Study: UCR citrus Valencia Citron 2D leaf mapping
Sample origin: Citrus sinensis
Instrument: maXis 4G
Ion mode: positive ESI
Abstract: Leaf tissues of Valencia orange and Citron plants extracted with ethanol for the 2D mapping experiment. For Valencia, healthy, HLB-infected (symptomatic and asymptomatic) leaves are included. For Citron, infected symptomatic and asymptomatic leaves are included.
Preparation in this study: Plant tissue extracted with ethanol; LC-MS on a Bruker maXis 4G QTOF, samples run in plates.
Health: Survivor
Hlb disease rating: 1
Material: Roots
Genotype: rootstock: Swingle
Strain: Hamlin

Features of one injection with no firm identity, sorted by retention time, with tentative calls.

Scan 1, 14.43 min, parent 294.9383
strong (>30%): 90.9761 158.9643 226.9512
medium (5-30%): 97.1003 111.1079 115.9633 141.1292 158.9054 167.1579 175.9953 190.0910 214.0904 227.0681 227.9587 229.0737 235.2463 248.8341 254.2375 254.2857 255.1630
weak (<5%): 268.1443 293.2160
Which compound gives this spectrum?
Reads as inorganic or metal-containing ion.

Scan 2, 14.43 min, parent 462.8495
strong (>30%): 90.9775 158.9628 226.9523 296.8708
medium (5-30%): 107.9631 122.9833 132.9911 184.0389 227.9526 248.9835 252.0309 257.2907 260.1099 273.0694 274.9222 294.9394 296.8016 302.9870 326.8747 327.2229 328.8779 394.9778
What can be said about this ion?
Reads as inorganic or metal-containing ion. This scan alone may not settle the call.

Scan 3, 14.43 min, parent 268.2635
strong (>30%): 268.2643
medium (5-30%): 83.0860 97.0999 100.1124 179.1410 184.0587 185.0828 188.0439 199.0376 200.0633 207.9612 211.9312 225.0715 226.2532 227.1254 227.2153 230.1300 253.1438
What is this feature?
Best ion formula, uncertain: C17H34NO+. This scan alone may not settle the call.

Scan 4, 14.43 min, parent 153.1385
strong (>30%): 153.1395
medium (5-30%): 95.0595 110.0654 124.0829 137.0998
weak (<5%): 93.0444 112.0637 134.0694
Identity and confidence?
Best ion formula, uncertain: C9H17N2+. This scan alone may not settle the call.

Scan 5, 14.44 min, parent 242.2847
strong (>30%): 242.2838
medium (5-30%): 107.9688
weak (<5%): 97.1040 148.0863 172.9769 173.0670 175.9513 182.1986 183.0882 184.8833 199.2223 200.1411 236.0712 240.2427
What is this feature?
Best ion formula, uncertain: C16H36N+.

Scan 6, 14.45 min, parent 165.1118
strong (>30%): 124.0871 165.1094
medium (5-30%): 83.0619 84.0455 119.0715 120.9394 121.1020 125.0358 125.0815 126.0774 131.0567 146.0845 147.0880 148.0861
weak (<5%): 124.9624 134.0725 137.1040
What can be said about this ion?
Precursor loses NH3 to 148.0861. Small ions: 83.0619 C4H7N2+. Formula: undetermined. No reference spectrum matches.

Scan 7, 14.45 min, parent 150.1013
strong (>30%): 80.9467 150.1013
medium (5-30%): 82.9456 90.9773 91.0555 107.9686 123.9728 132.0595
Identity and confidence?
Best ion formula, uncertain: C8H12N3+. This scan alone may not settle the call.

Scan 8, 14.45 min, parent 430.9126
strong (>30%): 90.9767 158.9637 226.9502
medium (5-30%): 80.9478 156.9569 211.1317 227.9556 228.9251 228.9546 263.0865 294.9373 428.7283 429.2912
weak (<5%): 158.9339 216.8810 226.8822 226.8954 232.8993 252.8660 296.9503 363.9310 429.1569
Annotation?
Reads as inorganic or metal-containing ion.

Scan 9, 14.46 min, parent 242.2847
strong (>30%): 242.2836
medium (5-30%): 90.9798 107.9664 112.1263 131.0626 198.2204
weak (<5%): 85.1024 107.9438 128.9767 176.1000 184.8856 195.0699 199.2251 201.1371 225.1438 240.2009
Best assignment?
Best ion formula, uncertain: C16H36N+.

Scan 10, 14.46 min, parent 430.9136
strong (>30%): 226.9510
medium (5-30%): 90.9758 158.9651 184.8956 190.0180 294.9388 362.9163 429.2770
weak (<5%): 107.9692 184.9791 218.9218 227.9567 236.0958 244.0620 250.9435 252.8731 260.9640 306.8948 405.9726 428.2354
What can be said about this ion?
Reads as inorganic or metal-containing ion.

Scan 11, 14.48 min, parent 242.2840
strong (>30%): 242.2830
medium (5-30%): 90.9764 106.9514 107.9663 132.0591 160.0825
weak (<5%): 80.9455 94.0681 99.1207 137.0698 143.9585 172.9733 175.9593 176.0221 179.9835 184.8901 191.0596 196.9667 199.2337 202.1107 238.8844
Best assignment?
Best ion formula, uncertain: C16H36N+.

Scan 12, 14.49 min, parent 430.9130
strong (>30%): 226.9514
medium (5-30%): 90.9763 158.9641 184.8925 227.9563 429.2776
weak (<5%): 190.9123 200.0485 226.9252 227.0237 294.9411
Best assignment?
Reads as inorganic or metal-containing ion.

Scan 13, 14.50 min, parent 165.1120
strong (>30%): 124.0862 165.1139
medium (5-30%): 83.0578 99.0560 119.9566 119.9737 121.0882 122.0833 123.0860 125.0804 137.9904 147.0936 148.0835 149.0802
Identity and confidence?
The ion is C8H13N4+. This scan alone may not settle the call.

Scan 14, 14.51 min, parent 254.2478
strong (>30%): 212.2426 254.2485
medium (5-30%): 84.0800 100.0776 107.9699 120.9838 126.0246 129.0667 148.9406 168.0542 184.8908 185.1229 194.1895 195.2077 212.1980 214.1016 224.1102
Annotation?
The ion is C16H32NO+. This scan alone may not settle the call. Much of the strong signal is not assigned to this ion.

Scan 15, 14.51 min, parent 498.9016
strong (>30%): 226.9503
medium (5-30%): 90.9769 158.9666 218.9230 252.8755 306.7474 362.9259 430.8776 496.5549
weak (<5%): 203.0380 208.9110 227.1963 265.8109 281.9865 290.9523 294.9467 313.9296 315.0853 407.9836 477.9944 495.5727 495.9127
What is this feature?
Reads as inorganic or metal-containing ion. This scan alone may not settle the call.

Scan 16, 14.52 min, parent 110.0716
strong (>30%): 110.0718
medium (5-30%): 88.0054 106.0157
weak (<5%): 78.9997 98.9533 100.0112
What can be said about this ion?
The ion is C5H8N3+. This scan alone may not settle the call.

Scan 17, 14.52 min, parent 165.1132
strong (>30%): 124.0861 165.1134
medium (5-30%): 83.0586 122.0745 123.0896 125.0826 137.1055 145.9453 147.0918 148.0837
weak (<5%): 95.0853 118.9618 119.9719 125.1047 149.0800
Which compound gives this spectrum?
The ion is C8H13N4+. This scan alone may not settle the call.

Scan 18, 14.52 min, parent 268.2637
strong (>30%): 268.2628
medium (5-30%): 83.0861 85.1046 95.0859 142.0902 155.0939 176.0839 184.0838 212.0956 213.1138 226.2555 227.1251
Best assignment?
Best ion formula, uncertain: C17H34NO+.

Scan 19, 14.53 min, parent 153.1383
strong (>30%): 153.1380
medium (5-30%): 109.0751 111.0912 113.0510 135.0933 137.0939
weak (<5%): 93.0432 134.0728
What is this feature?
Best ion formula, uncertain: C9H17N2+.

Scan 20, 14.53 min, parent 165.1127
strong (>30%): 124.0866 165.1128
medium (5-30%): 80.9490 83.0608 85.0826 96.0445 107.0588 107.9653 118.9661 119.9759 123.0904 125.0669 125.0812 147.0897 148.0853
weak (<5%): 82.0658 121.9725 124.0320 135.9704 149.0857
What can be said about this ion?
Best ion formula, uncertain: C8H13N4+. This scan alone may not settle the call.

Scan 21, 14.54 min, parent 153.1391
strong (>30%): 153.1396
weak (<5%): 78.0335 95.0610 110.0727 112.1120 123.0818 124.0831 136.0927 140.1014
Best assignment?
Best ion formula, uncertain: C9H17N2+.

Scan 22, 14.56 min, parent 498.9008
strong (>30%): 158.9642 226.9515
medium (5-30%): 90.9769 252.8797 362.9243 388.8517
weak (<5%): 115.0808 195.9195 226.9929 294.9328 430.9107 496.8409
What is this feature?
Reads as inorganic or metal-containing ion.
